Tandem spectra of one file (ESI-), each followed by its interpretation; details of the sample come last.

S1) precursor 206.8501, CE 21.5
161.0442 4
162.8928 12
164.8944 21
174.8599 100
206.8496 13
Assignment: Likely inorganic or metal-containing ion. Confidence 0.80. It comes off at 36.8 min.

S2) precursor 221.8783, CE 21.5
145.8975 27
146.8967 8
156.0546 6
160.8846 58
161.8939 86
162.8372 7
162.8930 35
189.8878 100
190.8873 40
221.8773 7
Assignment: Likely inorganic or metal-containing ion. Confidence 0.80. It comes off at 36.9 min.

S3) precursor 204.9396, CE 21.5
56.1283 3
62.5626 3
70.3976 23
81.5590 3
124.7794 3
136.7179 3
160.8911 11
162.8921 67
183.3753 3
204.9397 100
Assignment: Likely inorganic or metal-containing ion. A better scan would help confirm this. Confidence 0.78. It comes off at 36.9 min.

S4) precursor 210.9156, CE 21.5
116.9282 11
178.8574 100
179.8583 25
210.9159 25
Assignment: Likely inorganic or metal-containing ion. Confidence 0.80. The spectrum may be mixed. It comes off at 36.9 min.

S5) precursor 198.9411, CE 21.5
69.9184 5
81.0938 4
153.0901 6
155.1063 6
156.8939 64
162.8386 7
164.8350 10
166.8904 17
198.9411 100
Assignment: Likely inorganic or metal-containing ion. Confidence 0.80. It comes off at 36.9 min.

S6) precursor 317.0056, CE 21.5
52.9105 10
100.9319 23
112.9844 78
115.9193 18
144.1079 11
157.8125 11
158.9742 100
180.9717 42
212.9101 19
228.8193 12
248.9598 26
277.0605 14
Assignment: Likely inorganic or metal-containing ion. Confidence 0.80. It comes off at 36.9 min.

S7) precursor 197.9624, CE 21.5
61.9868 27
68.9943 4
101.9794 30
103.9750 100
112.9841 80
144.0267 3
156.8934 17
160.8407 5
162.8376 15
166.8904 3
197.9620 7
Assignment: Likely inorganic or metal-containing ion. Confidence 0.80. It comes off at 36.9 min.

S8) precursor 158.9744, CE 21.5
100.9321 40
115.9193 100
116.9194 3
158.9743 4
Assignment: Likely inorganic or metal-containing ion. Confidence 0.80. It comes off at 36.9 min.

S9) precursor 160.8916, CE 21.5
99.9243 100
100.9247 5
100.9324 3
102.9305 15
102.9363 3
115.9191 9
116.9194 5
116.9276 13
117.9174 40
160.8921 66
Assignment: Likely inorganic or metal-containing ion. Confidence 0.80. The spectrum may be mixed. It comes off at 36.9 min.

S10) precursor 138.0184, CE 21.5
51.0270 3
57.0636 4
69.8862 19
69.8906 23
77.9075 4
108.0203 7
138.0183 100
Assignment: Likely inorganic or metal-containing ion. A better scan would help confirm this. Confidence 0.78. It comes off at 36.9 min.

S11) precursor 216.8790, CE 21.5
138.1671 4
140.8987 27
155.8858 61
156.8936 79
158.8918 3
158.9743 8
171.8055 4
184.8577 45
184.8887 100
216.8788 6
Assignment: Likely inorganic or metal-containing ion. Confidence 0.80. It comes off at 36.9 min.

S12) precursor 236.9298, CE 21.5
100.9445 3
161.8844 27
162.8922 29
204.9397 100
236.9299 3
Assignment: Likely inorganic or metal-containing ion. Confidence 0.80. It comes off at 36.9 min.

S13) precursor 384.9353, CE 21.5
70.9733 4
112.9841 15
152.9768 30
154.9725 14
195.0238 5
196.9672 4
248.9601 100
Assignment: Likely inorganic or metal-containing ion. Confidence 0.80. It comes off at 36.9 min.

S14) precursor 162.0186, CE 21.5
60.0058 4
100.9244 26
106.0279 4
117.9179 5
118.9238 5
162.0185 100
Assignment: Likely inorganic or metal-containing ion. Confidence 0.65. The spectrum may be mixed. It comes off at 36.9 min.

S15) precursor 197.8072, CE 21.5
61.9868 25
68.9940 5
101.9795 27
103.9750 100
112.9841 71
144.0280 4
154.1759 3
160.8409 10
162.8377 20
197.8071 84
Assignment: Likely inorganic or metal-containing ion. Confidence 0.80. The spectrum may be mixed. It comes off at 36.9 min.

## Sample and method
Organism or sample type: Solanum lycopersicum
Instrument: Thermo Q Exactive Plus Orbitrap
Extract: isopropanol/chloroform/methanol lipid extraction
Method: C30 reversed phase, negative mode
Treatment: hypoxia (48 h waterlogging)
Material: roots
Strain: Moneymaker
Run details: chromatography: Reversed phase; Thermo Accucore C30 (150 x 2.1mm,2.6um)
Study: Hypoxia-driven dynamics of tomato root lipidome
